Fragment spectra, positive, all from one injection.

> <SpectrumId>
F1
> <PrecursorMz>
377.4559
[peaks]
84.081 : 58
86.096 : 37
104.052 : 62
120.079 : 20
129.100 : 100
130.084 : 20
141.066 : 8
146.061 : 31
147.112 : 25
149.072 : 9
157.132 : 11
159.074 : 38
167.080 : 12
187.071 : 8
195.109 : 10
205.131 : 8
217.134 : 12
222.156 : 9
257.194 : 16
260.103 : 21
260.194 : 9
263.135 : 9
By mass alone: 86.096 C5H12N+, 84.081 C5H10N+. tR 3.9 min.

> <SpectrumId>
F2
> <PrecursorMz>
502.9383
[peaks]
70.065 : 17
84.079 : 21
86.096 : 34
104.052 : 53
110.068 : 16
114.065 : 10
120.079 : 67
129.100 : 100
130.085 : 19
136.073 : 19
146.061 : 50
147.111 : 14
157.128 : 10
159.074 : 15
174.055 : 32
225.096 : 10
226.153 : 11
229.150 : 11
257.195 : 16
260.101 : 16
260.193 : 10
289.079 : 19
By mass alone: 147.111 C6H15N2O2+, 114.065 C4H8N3O+, 86.096 C5H12N+, 84.079 C5H10N+, 70.065 C4H8N+. tR 4.0 min.

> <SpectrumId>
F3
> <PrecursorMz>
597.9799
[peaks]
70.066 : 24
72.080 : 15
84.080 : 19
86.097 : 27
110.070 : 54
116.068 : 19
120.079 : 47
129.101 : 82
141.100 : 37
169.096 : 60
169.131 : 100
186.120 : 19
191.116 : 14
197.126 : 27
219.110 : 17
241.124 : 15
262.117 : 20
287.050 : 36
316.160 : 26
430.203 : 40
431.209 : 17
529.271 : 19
By mass alone: 86.097 C5H12N+, 84.080 C5H10N+, 72.080 C4H10N+, 70.066 C4H8N+. tR 4.0 min.

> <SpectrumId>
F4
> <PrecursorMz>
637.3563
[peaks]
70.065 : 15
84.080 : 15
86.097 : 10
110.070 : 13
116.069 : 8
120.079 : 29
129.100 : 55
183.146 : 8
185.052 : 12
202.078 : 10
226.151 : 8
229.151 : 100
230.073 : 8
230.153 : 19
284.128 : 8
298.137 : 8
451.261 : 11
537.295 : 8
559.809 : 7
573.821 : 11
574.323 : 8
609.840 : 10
By mass alone: 116.069 C5H10NO2+, 86.097 C5H12N+, 84.080 C5H10N+, 70.065 C4H8N+. tR 4.0 min.

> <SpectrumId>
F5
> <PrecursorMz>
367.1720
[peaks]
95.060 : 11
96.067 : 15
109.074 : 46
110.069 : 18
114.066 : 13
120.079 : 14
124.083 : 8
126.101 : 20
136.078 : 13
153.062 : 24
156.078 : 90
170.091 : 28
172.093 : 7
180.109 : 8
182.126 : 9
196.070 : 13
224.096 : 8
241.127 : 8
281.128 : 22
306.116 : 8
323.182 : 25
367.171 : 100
Precursor loses CO2 to 323.182. By mass alone: 95.060 C5H7N2+. tR 4.0 min.

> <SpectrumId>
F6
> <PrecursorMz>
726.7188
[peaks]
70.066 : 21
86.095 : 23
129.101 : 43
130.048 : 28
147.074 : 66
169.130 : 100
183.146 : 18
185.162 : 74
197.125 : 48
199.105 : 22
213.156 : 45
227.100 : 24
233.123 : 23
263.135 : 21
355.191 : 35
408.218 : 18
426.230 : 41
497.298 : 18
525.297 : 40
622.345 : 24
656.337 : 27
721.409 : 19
By mass alone: 86.095 C5H12N+, 70.066 C4H8N+. tR 4.0 min.

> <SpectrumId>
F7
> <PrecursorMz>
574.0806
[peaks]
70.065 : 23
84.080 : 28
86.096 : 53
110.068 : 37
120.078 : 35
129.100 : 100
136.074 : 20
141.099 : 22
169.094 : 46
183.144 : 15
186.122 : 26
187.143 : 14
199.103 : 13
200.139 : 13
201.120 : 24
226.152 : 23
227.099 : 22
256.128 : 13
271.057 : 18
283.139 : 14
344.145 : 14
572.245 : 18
By mass alone: 86.096 C5H12N+, 84.080 C5H10N+, 70.065 C4H8N+. tR 4.0 min.

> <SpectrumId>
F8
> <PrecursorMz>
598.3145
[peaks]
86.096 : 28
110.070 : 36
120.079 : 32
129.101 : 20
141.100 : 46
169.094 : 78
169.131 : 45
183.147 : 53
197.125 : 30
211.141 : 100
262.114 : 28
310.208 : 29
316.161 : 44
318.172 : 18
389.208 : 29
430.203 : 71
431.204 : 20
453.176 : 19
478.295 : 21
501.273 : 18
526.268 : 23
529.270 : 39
By mass alone: 86.096 C5H12N+. tR 4.0 min.

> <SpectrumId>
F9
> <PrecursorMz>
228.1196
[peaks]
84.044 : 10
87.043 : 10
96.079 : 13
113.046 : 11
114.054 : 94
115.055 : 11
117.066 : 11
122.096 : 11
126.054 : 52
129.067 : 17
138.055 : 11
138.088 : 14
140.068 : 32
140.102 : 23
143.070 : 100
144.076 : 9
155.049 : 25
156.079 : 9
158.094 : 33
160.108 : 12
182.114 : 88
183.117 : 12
Precursor loses CH2O2 to 182.114, C5H8O4 to 96.079. By mass alone: 87.043 C4H7O2+. Tentative formulas, best first: C9H19NNaO4+ (score 0.09, explains 83%). tR 4.1 min.

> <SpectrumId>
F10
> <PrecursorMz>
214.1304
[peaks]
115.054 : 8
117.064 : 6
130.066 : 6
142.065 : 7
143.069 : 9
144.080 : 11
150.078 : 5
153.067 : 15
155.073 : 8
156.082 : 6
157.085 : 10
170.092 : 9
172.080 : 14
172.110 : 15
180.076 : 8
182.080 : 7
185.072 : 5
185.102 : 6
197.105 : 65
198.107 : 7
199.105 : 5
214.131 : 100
Precursor loses NH3 to 197.105. Tentative formulas, best first: C11H17N3Na+ (score 0.21, explains 53%). tR 4.1 min.

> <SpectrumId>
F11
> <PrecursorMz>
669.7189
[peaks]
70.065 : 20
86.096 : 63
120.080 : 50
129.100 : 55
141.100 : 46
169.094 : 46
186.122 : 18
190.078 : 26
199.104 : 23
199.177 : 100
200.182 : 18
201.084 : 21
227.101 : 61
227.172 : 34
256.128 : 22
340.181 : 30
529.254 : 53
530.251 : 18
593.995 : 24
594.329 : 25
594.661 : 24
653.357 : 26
By mass alone: 86.096 C5H12N+, 70.065 C4H8N+. tR 4.1 min.

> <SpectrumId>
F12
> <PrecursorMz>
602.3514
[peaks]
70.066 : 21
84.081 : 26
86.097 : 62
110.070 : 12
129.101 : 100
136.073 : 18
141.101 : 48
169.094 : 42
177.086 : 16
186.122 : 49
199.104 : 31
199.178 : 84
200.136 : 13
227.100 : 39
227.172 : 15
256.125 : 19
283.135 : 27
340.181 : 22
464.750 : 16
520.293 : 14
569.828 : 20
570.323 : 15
Precursor loses CH4O to 570.323. By mass alone: 86.097 C5H12N+, 84.081 C5H10N+, 70.066 C4H8N+. tR 4.1 min.

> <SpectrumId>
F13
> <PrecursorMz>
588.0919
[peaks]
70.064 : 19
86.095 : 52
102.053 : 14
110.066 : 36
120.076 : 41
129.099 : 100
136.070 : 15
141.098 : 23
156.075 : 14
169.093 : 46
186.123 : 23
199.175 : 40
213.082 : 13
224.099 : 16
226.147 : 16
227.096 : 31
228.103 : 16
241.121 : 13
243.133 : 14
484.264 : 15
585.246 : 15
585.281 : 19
By mass alone: 86.095 C5H12N+, 70.064 C4H8N+. tR 4.2 min.

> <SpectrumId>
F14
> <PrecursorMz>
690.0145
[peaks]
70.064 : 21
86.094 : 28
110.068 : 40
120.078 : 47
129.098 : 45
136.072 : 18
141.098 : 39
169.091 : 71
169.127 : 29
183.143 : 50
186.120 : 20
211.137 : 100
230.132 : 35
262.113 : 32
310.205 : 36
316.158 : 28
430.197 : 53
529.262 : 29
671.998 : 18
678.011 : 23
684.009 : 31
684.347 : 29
By mass alone: 70.064 C4H8N+. tR 4.2 min.

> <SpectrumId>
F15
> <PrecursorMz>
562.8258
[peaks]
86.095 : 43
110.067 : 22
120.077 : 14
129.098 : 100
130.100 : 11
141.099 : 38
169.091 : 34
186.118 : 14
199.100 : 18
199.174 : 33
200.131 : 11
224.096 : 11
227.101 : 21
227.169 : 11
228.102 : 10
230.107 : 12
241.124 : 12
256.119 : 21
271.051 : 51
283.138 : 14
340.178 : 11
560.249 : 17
By mass alone: 86.095 C5H12N+. tR 4.2 min.

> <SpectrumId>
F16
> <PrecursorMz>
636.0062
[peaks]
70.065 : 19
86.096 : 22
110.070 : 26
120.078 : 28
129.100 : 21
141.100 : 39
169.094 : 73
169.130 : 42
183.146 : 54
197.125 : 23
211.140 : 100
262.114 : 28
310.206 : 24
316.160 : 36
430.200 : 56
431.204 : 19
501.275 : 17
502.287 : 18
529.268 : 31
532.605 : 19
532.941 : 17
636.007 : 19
By mass alone: 86.096 C5H12N+, 70.065 C4H8N+. tR 4.2 min.

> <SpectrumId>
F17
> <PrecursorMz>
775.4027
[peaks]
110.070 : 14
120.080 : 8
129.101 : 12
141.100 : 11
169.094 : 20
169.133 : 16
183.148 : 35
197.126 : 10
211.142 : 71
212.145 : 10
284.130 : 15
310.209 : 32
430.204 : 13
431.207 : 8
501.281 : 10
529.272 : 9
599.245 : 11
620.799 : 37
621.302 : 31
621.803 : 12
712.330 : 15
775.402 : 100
By mass alone: 120.080 C8H10N+. tR 4.2 min.

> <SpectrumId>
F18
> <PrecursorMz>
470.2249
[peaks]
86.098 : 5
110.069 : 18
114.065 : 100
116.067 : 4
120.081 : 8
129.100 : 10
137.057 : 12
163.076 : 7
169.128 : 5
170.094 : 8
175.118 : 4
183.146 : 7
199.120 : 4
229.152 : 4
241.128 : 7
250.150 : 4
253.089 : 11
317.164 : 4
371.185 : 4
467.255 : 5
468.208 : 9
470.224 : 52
By mass alone: 120.081 C8H10N+, 114.065 C4H8N3O+. tR 4.2 min.

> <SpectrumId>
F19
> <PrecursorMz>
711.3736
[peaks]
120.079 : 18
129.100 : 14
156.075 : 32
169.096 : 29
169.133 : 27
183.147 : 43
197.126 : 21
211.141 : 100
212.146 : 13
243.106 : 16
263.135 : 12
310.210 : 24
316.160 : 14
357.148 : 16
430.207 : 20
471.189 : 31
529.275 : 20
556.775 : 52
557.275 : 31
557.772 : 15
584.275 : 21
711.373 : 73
Unknown. tR 4.3 min.

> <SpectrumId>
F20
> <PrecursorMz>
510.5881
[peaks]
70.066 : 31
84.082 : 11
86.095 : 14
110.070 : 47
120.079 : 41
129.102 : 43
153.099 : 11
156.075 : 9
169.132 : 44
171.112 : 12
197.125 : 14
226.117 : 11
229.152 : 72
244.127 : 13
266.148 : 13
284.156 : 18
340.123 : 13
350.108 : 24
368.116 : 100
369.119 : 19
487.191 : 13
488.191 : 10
By mass alone: 86.095 C5H12N+, 84.082 C5H10N+. tR 4.3 min.

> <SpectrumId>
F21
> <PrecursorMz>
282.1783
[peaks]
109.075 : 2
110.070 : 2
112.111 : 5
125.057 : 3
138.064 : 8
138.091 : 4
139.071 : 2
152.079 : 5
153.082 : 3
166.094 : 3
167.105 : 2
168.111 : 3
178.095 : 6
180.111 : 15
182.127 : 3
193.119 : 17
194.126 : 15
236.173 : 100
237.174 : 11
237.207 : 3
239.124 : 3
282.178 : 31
Precursor loses CH2O2 to 236.173. By mass alone: 112.111 C7H14N+. Tentative formulas, best first: C14H24N3O3+ (score 0.36, explains 60%). tR 4.3 min.

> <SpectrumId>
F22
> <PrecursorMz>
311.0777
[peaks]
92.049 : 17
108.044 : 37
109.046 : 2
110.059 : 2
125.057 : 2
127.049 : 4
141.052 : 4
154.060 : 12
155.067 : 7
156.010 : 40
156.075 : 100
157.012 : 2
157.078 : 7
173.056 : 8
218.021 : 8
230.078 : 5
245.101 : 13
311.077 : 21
Likely Sulfadimethoxine, COc1cc(NS(=O)(=O)c2ccc(N)cc2)nc(OC)n1 (C12H14N4O4S, [M+H]+). Confidence 0.79. tR 4.4 min.
Chance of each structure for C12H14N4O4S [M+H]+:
  Sulfadimethoxine, COc1cc(NS(=O)(=O)c2ccc(N)cc2)nc(OC)n1 0.79
  sulphamoprine, COc1cc(OC)nc(NS(=O)(=O)c2ccc(N)cc2)n1 0.09
  Sulfadoxine, COc1ncnc(NS(=O)(=O)c2ccc(N)cc2)c1OC 0.05
  none of these 0.07
Peaks:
  311.077: C12H15N4O4S+ (precursor)
  245.101: C12H13N4O2+ (loss of H2O2S)
  218.021: C6H8N3O4S+ (piece *S(=O)(=O)Nc1cc(OC)nc(OC)n1)
  156.075: C6H10N3O2+ (piece *Nc1cc(OC)nc(OC)n1)
  156.010: C6H6NO2S+ (piece *S(=O)(=O)c1ccc(N)cc1)
  154.060: C6H8N3O2+ (piece *Nc1cc(OC)nc(OC)n1)
  108.044: C6H6NO+
  92.049: C6H6N+ (piece *c1ccc(N)cc1)

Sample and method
Source given for the study: food metagenome
Acquired on: maXis
This injection: method: C18 RP-UHPLC, positive polarity, Bruker maXis Impact; material: spiced, cooked chicken in chicken biryani; extract: ethanol
Project: GFOP - Food - Plate5 meat
Tags: Global FoodOmics, food, metabolome, meat, raw, microbiome
MassIVE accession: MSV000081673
